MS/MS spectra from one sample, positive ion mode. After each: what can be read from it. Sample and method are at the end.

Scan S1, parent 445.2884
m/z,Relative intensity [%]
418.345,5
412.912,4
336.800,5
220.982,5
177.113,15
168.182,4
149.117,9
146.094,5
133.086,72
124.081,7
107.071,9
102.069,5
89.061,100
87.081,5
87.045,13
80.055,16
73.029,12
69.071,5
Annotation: No confident formula. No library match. Elutes at 12.3 min. CE 30.

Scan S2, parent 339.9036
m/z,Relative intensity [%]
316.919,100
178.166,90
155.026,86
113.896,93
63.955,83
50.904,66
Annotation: Reads as inorganic or metal-containing ion. Elutes at 12.4 min. CE 30.

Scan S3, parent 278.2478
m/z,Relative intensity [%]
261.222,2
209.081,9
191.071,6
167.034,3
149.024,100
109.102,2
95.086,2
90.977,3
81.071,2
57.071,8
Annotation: Tentative composition C18H32NO+. The call may need more than this one scan. Much of the strong signal is not assigned to this ion. Elutes at 12.5 min. CE 30.

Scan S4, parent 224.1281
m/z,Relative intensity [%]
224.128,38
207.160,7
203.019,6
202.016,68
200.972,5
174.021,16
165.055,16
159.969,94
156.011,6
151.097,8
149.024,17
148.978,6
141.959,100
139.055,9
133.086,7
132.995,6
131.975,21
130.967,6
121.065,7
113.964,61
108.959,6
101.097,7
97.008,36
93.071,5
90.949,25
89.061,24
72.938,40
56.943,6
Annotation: Tentative composition C12H18NO3+. The call may need more than this one scan. Much of the strong signal is not assigned to this ion. Elutes at 12.5 min. CE 30.

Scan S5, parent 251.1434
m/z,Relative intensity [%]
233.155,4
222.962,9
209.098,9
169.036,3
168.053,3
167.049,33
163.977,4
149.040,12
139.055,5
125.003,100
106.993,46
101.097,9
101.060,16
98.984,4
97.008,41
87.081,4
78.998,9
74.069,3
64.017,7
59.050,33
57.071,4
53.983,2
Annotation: No confident formula. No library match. The spectrum may be mixed. Elutes at 12.5 min. CE 30.

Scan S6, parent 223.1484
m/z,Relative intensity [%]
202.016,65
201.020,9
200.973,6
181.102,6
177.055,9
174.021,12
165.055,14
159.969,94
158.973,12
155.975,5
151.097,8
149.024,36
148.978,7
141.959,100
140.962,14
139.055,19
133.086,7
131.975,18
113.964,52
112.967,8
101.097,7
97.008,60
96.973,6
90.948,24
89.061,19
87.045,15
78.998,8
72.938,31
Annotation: No confident formula. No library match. Elutes at 12.6 min. CE 30.

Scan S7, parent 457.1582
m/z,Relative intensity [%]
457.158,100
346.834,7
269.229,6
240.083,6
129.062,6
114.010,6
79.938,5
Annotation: Composition C21H26N2NaO8+; not identified further. Another ion of the same compound would help confirm this. Elutes at 13.3 min. CE 30.

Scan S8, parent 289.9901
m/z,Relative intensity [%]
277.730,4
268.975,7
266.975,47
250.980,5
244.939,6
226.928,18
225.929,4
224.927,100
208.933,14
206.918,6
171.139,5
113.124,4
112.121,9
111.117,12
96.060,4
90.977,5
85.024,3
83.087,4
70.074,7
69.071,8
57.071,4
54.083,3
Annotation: Reads as inorganic or metal-containing ion. Elutes at 13.5 min. CE 30.

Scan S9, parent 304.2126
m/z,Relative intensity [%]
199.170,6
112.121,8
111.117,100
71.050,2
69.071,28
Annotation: Tentative formulas, best first: C15H30NO5+ 0.29. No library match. The spectrum may be mixed. Elutes at 13.6 min. CE 30.

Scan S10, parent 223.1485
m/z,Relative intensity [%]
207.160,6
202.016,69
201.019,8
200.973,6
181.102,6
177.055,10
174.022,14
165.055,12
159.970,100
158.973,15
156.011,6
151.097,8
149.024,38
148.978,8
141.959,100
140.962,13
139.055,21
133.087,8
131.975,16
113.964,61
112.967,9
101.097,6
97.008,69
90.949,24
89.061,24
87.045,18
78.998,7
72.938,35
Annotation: No confident formula. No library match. Elutes at 13.8 min. CE 30.

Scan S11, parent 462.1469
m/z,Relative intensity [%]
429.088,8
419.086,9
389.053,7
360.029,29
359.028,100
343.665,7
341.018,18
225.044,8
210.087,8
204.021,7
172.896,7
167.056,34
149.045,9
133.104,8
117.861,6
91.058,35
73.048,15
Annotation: Reads as siloxane background ion. Elutes at 14.0 min. CE 30.

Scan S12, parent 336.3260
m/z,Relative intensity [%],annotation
319.301,45,C22H39O+
310.723,18,
294.971,100,
272.929,26,
272.857,32,
252.923,72,
236.927,24,
234.952,37,
147.117,19,C11H15+
135.117,22,C10H15+
133.101,46,C10H13+
123.118,32,C9H15+
122.925,23,
121.102,30,C9H13+
111.118,33,C8H15+
109.102,59,C8H13+
107.087,21,C8H11+
97.102,54,C7H13+
95.086,88,C7H11+
90.977,74,
85.102,22,C6H13+
83.086,67,C6H11+
81.071,63,C6H9+
71.086,23,C5H11+
69.071,56,C5H9+
67.055,34,C5H7+
57.071,24,C4H9+
55.055,23,C4H7+
Annotation: Tentative composition C22H42NO+. Elutes at 14.0 min. CE 30.

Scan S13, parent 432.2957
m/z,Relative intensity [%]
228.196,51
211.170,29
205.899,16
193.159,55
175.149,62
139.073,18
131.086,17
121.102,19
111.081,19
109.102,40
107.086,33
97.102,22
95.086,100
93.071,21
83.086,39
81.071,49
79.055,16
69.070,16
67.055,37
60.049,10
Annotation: No confident formula. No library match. Elutes at 14.0 min. CE 30.

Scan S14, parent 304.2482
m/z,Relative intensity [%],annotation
199.170,7,C12H23O2+
112.121,8,
111.117,100,C8H15+
71.050,2,
69.071,30,C5H9+
Annotation: [M+NH4]+ of C16H30O4, probably 2,2,4-Trimethyl-1,3-pentadienol diisobutyrate, CC(C)C(=O)OCC(C)(C)C(OC(=O)C(C)C)C(C)C. Class: Carboxylic acids and derivatives. Elutes at 14.1 min. CE 30.
Possible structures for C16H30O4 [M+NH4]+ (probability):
- 2,2,4-Trimethyl-1,3-pentadienol diisobutyrate, CC(C)C(=O)OCC(C)(C)C(OC(=O)C(C)C)C(C)C 87%
- (3-butanoyloxy-2,2,4-trimethylpentyl) butanoate, CCCC(=O)OCC(C)(C)C(OC(=O)CCC)C(C)C 4%
- none of these 9%

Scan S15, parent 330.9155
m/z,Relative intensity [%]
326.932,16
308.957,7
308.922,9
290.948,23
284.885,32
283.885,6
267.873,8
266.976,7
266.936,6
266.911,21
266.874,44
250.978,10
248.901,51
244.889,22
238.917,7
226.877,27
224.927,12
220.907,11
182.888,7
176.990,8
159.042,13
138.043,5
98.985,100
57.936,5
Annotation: Reads as inorganic or metal-containing ion. Elutes at 14.2 min. CE 30.

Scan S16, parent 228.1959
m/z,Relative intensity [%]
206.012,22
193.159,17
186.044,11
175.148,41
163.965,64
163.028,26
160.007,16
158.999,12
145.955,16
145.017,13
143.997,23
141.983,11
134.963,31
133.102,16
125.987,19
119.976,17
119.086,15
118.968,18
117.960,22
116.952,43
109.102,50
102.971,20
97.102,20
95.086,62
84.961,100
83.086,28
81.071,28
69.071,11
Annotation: Composition C13H26NO2+; not identified further. Much of the strong signal is not assigned to this ion. Elutes at 14.4 min. CE 30.

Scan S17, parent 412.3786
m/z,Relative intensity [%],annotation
324.328,16,C21H42NO+
301.292,9,
228.196,17,C13H26NO2+
211.171,11,C13H23O2+
210.185,8,C13H24NO+
193.159,25,C13H21O+
175.149,12,C13H19+
151.821,7,
151.150,10,
149.886,7,
143.143,47,C9H19O+
142.159,17,C9H20N+
125.133,15,C9H17+
111.118,8,C8H15+
109.102,23,C8H13+
97.102,16,C7H13+
95.086,22,C7H11+
90.977,11,
83.086,69,C6H11+
81.071,12,C6H9+
69.071,100,C5H9+
67.025,6,
66.988,6,
57.071,26,C4H9+
Annotation: Tentative composition C25H50NO3+. Elutes at 14.4 min. CE 30.

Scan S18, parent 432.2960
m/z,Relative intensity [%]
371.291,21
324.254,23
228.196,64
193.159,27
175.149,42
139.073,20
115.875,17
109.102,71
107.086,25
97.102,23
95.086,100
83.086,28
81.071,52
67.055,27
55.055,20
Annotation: No confident formula. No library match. Elutes at 14.5 min. CE 30.

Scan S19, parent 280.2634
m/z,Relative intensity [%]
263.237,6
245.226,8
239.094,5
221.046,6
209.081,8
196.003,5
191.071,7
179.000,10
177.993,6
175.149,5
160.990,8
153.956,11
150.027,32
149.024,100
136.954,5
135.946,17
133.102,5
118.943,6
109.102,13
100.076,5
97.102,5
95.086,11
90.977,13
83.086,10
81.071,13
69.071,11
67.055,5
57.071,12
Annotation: Composition C18H34NO+; not identified further. A better scan would help confirm this. Much of the strong signal is not assigned to this ion. Elutes at 14.7 min. CE 30.

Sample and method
Study organism: Reticulitermes speratus
Instrument: Q Exactive
Sample metadata: tissue: Secondary queen midgut content; sex: female; isolate: SQMC_MT552
